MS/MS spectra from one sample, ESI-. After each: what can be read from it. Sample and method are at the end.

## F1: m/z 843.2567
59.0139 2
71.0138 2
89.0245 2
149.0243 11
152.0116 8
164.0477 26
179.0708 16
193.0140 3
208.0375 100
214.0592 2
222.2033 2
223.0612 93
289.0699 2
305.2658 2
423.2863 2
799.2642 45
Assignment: C37H47O22-; most likely C37H48O22 as [M-H]-. No structure assigned. Estimated probability 0.78. Collision energy 27.5.
Peaks:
  149.0243: C8H5O3-
  164.0477: C9H8O3-•
  179.0708: C10H11O3-
  208.0375: C10H8O5-•
  223.0612: C11H11O5-

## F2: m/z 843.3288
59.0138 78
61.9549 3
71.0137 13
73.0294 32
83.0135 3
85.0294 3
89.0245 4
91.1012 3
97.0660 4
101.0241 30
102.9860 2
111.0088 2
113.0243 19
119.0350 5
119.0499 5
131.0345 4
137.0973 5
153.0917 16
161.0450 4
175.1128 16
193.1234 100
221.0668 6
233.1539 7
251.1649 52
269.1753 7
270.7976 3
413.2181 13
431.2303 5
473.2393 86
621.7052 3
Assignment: Best ion formula, uncertain: C39H55O20-. Estimated probability 0.59. Collision energy 27.5.
Peaks:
  59.0138: C2H3O2-
  71.0137: C3H3O2-
  73.0294: C3H5O2-
  101.0241: C4H5O3-
  113.0243: C5H5O3-
  119.0350: C4H7O4-
  119.0499: C8H7O-
  137.0973: C9H13O-
  153.0917: C9H13O2-
  175.1128: C12H15O-
  193.1234: C12H17O2-
  221.0668: C8H13O7-
  251.1649: C15H23O3-
  413.2181: C21H33O8-
  431.2303: C21H35O9-
  473.2393: C23H37O10-

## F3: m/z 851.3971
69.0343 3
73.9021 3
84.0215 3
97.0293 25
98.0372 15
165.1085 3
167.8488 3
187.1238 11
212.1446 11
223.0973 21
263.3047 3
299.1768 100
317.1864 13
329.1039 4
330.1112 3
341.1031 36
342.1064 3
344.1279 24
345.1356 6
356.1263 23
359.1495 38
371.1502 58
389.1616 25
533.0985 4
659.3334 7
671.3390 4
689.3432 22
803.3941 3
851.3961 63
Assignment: Precursor loses C6H10O5 to 689.3432. Fragments with one fitting formula: 97.0293 C5H5O2-. Collision energy 27.5.

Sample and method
Study organism: Selaginella moellendorffii
Instrument: Q Exactive
Dataset: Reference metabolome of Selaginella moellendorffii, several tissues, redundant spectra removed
